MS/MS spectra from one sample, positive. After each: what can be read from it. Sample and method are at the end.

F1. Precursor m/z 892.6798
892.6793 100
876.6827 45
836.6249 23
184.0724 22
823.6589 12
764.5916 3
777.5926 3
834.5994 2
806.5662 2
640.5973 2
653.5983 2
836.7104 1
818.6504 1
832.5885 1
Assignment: Ion formula probably C52H95NO8P+. tR 8.2 min.

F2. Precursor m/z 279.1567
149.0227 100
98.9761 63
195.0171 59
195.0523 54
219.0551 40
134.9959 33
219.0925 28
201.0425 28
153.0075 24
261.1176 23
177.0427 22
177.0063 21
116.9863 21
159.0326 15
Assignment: C16H23O4+; most likely C16H22O4 as [M+H]+. No structure assigned. Much of the strong signal is not assigned to this ion. tR 8.2 min.

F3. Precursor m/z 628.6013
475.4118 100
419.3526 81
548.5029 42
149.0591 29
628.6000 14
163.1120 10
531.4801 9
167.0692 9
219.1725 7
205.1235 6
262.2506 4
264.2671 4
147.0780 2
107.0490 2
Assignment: Ion formula probably C42H78NO2+. Another ion of the same compound would help confirm this. Much of the strong signal is not assigned to this ion. tR 8.2 min.

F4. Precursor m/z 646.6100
628.6031 100 C42H78NO2+ (H2O lost)
642.5799 64
646.6133 33 precursor
262.2520 31 C18H32N+
264.2682 16 C18H34N+
475.4156 14 C31H55O3+ (C11H25N lost)
419.3531 11 C27H47O3+
548.5080 10 C35H66NO3+ (C7H14 lost)
610.5914 9 C42H76NO+ (2 H2O lost)
280.2647 8 C18H34NO+
250.2528 4
628.5331 2
598.5930 2
642.6436 2
Assignment: Tentatively the lipid Cer 42:3;O2 (C42H79NO3, [M+H]+). Confidence 0.59. tR 8.2 min.

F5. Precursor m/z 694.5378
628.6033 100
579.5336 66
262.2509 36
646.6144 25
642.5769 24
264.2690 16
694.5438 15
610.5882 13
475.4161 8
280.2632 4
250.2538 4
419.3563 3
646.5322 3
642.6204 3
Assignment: Ion formula probably C37H77NO8P+. A better scan would help confirm this. Much of the strong signal is not assigned to this ion. tR 8.2 min.

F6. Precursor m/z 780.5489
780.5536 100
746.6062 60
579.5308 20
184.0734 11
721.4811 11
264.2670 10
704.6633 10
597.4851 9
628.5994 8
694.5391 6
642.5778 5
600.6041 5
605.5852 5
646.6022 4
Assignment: Ion formula probably C42H80NNaO8P+. A better scan would help confirm this. tR 8.2 min.

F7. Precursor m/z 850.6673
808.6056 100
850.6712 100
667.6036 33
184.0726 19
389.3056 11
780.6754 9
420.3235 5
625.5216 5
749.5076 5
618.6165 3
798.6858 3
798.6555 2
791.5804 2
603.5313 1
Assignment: Ion formula probably C50H93NO7P+. A better scan would help confirm this. tR 8.2 min.

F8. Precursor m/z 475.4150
419.3508 100 C27H47O3+ (C4H8 lost)
149.0600 89 C9H9O2+
107.0495 43 C7H7O+
167.0651 24
163.1124 20 C11H15O+
121.0653 18 C8H9O+
475.4185 12 precursor
57.0889 8
205.1223 8 C13H17O2+
149.0802 7
71.0897 5
205.1354 4
Assignment: Tentatively octadecyl 3-(3-tert-butyl-4-hydroxyphenyl)propanoate, CCCCCCCCCCCCCCCCCCOC(=O)CCc1ccc(O)c(C(C)(C)C)c1 or a related isomer (C31H54O3, [M+H]+). Confidence 0.58. tR 8.2 min.
Structure candidates for C31H54O3 [M+H]+, most likely first: octadecyl 3-(3-tert-butyl-4-hydroxyphenyl)propanoate, CCCCCCCCCCCCCCCCCCOC(=O)CCc1ccc(O)c(C(C)(C)C)c1: 0.58 | tetradecyl 3-(3,5-ditert-butyl-4-hydroxyphenyl)propanoate, CCCCCCCCCCCCCCOC(=O)CCc1cc(C(C)(C)C)c(O)c(C(C)(C)C)c1: 0.06 | octadecan-2-yl 3-(3-tert-butyl-4-hydroxyphenyl)propanoate, CCCCCCCCCCCCCCCCC(C)OC(=O)CCc1ccc(O)c(C(C)(C)C)c1: 0.04 | octadecyl 3-(2-tert-butyl-4-hydroxyphenyl)propanoate, CCCCCCCCCCCCCCCCCCOC(=O)CCc1ccc(O)cc1C(C)(C)C: 0.04 | other: 0.28

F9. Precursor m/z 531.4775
419.3522 100 C27H47O3+ (C8H16 lost)
475.4127 78 C31H55O3+ (C4H8 lost)
149.0591 63 C9H9O2+
167.0673 51
163.1123 40 C11H15O+
475.2876 16
531.4836 11
475.3785 11
205.1232 10 C13H17O2+
205.1526 7
251.0458 4
219.1741 4
165.0699 3
149.0931 3
Assignment: [M+H]+ of C35H62O3; probably Irganox 1076, CCCCCCCCCCCCCCCCCCOC(=O)CCc1cc(C(C)(C)C)c(O)c(C(C)(C)C)c1 or a near isomer. Confidence 0.75. tR 8.2 min.
Structure candidates for C35H62O3 [M+H]+, most likely first: Irganox 1076, CCCCCCCCCCCCCCCCCCOC(=O)CCc1cc(C(C)(C)C)c(O)c(C(C)(C)C)c1: 0.75 | other: 0.25

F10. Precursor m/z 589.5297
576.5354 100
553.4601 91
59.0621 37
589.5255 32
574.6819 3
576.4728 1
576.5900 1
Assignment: Ion formula C37H69N2O3+; adduct and structure open. Another ion of the same compound would help confirm this. Much of the strong signal is not assigned to this ion. tR 8.2 min.

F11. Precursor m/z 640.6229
640.6234 100 precursor
622.6122 43 C40H80NO3+ (H2O lost)
603.5348 17
553.4563 6
300.2888 6 C18H38NO2+
282.2780 5 C18H36NO+
576.5337 5
339.2899 5 C21H39O3+
638.5725 5
604.6053 5 C40H78NO2+ (2 H2O lost)
341.3065 4 C21H41O3+
589.5300 4
264.2679 4 C18H34N+
337.2724 3 C21H37O3+
Assignment: C40H82NO4+; most likely C40H81NO4 as [M+H]+. No structure assigned. Class: Sphingolipids. Confidence 0.98. tR 8.2 min.

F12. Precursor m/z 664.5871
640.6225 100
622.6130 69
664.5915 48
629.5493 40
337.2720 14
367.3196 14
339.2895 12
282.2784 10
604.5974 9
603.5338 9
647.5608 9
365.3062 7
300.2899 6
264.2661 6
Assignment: Ion formula C41H78NO5+; adduct and structure open. Much of the strong signal is not assigned to this ion. tR 8.2 min.

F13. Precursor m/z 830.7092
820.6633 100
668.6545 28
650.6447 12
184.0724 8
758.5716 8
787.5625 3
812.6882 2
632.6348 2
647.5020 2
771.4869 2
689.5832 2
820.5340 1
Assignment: Ion formula probably C48H96NO9+. tR 8.2 min.

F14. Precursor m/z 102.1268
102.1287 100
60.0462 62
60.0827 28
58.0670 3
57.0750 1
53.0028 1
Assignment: Ion formula probably C6H16N+. tR 8.2 min.

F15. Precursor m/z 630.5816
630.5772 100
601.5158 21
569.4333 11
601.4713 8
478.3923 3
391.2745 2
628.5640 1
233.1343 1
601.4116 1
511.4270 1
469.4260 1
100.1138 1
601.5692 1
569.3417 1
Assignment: Ion formula C39H77NNaO3+; adduct and structure open. A better scan would help confirm this. tR 8.3 min.

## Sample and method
Sample origin: Mus musculus
Preparation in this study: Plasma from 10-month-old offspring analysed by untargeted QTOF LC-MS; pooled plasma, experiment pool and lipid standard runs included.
Run details: material: plasma; time: 10 months; treatment: maternal Western high-fat diet, no BPA
Data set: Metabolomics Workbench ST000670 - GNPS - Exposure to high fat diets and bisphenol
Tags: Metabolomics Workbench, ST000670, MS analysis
